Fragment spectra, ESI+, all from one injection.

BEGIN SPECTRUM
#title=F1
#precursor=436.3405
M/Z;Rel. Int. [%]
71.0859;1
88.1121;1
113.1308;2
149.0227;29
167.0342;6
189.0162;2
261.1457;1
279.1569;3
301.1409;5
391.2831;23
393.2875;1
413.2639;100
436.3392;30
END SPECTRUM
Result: Losses from the precursor: C2H7N to 391.2831. Composition C26H46NO4+; not identified further. This scan alone may not settle the call. Much of the strong signal is not assigned to this ion. RT 8.5 min.

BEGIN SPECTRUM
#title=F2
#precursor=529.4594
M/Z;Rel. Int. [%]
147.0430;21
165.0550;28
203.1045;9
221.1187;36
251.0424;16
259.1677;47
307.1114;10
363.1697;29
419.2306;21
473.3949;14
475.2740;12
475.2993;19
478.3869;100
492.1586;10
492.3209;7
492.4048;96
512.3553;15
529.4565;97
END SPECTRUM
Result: Losses from the precursor: C4H8 to 473.3949. Composition C35H61O3+; not identified further. This scan alone may not settle the call. Much of the strong signal is not assigned to this ion. RT 8.5 min.

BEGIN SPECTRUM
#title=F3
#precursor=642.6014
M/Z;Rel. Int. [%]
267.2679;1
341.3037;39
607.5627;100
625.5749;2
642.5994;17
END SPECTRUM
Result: Losses from the precursor: H2O + NH3 to 607.5627. Ion formula probably C39H80NO5+. RT 8.9 min.

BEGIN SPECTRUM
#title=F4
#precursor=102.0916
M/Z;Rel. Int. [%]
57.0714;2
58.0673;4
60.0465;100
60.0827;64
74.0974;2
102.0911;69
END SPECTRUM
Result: Ion formula probably C5H12NO+. RT 9.0 min.

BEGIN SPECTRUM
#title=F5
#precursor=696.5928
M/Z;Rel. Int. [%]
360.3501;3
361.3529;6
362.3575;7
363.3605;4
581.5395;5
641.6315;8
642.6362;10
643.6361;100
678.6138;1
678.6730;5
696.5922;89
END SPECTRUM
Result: Reads as inorganic or metal-containing ion. RT 9.3 min.

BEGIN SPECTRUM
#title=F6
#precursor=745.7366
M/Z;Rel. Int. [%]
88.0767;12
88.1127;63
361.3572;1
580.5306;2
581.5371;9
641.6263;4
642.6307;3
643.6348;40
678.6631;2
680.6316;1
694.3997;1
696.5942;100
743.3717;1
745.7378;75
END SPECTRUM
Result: By mass alone: 88.1127 C5H14N+, 88.0767 C4H10NO+. No confident formula. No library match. RT 9.3 min.

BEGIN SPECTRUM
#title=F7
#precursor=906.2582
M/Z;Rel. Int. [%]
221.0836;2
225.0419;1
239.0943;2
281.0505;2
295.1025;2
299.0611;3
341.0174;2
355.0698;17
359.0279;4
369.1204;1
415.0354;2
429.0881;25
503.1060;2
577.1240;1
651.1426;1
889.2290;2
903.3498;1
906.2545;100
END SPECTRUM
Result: Reads as siloxane background ion. RT 9.4 min.

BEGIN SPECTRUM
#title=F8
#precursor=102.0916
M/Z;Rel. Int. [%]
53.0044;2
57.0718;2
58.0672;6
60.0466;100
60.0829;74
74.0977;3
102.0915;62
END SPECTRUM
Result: Ion formula probably C5H12NO+. RT 9.5 min.

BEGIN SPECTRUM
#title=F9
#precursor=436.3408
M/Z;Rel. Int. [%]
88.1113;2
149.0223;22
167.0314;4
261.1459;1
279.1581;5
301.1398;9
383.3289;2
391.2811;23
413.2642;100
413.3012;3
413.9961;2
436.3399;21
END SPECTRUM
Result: Losses from the precursor: C2H7N to 391.2811. Composition C26H46NO4+; not identified further. This scan alone may not settle the call. Much of the strong signal is not assigned to this ion. RT 9.5 min.

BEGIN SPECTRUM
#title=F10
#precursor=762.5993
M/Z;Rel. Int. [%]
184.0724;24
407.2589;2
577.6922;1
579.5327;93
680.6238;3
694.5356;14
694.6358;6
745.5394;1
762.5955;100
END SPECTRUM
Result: Losses from the precursor: C5H8 to 694.5356. A weak lead: PC 34:0, C42H84NO8P, [M+H]+. This scan alone may not settle the call. RT 9.5 min.

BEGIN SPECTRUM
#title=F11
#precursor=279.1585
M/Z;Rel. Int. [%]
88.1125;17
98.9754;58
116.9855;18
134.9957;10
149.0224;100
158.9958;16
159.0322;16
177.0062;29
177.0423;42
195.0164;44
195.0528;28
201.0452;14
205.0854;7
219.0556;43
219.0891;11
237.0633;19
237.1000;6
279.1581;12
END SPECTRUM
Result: Likely formula C16H22O4 ([M+H]+, ion C16H23O4+). Much of the strong signal is not assigned to this ion. RT 9.6 min.

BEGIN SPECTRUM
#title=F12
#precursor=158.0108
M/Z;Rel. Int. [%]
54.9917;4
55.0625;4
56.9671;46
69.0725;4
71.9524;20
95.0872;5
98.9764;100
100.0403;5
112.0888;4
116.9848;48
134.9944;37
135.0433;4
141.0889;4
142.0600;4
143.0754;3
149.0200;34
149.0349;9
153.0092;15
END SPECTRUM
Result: Reads as inorganic or metal-containing ion. RT 9.6 min.

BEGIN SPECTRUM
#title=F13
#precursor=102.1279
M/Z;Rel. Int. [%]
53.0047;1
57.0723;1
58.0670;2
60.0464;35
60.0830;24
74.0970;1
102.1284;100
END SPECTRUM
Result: Ion formula probably C6H16N+. RT 9.6 min.

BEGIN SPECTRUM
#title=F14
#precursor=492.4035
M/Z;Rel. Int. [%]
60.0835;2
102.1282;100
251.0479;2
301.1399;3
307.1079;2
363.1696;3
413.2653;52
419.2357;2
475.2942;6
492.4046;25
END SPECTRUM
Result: Ion formula probably C30H54NO4+. This scan alone may not settle the call. RT 9.7 min.

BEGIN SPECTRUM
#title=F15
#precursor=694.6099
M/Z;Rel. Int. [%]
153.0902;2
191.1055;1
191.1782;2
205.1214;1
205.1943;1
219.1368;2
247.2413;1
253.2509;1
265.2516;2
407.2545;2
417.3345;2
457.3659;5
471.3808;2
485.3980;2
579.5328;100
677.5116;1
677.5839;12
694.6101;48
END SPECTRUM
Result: Losses from the precursor: NH3 to 677.5839. Ranked ion formulas (unconfirmed): C46H80NO3+ 0.73. The first would be C46H76O3 as [M+NH4]+. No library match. RT 10.2 min.

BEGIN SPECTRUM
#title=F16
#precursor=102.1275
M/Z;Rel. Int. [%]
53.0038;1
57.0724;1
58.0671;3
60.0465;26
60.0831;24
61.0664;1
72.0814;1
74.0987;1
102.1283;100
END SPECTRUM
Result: Ion formula probably C6H16N+. RT 10.7 min.

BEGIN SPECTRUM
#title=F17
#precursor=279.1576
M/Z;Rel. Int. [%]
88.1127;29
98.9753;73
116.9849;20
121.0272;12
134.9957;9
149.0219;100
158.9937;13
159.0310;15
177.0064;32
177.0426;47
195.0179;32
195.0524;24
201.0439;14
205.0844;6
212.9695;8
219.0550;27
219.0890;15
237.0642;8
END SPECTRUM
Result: Likely formula C16H22O4 ([M+H]+, ion C16H23O4+). Much of the strong signal is not assigned to this ion. RT 10.7 min.

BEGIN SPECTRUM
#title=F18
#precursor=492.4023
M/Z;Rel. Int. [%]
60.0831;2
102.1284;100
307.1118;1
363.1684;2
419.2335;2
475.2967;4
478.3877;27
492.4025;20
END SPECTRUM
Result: Ion formula probably C30H54NO4+. RT 10.7 min.

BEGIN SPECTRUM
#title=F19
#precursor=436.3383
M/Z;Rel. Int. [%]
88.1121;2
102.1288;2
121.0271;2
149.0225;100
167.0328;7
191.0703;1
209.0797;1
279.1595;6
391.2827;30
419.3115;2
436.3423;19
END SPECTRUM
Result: Losses from the precursor: C2H7N to 391.2827. Likely formula C26H42O4 ([M+NH4]+, ion C26H46NO4+). Class: Benzene and substituted derivatives. This scan alone may not settle the call. RT 10.9 min.

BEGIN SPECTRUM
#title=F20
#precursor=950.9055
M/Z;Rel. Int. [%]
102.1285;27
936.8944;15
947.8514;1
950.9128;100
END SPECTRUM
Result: Ion formula probably C60H120NO6+. This scan alone may not settle the call. RT 11.0 min.

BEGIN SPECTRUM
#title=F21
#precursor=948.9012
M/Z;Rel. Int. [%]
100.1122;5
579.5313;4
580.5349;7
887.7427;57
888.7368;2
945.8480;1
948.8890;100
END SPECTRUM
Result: Ion formula probably C60H118NO6+. This scan alone may not settle the call. RT 11.0 min.

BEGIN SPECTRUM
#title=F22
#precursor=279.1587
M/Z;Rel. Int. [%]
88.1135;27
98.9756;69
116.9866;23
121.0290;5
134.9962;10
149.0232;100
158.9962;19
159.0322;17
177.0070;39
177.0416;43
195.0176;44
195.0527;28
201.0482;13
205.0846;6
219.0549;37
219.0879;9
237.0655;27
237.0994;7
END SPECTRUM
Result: Likely formula C16H22O4 ([M+H]+, ion C16H23O4+). Much of the strong signal is not assigned to this ion. RT 11.1 min.

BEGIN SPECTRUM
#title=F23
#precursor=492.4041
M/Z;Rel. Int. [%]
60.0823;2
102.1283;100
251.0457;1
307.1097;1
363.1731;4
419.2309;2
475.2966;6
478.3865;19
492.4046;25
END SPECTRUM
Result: Ion formula probably C30H54NO4+. RT 11.2 min.

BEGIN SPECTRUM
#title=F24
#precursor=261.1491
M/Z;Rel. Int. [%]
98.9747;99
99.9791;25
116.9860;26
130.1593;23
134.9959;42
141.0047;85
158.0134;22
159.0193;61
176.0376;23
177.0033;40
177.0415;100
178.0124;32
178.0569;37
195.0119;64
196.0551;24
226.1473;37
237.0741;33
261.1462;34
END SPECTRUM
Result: Ion formula probably C16H21O3+. This ion alone may not settle the call. Much of the strong signal is not assigned to this ion. RT 11.3 min.

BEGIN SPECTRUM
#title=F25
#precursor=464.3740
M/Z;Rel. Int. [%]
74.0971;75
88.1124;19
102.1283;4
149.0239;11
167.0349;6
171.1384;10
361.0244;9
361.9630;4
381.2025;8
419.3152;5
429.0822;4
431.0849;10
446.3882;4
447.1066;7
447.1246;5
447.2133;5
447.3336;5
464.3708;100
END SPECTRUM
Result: By mass alone: 102.1283 C6H16N+, 88.1124 C5H14N+, 74.0971 C4H12N+. Ranked ion formulas (unconfirmed): C28H50NO4+ 0.47. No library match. RT 11.3 min.

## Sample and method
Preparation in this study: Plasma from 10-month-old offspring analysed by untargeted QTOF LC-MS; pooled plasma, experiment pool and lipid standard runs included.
Run type: standard
Material: lipid standards
Title: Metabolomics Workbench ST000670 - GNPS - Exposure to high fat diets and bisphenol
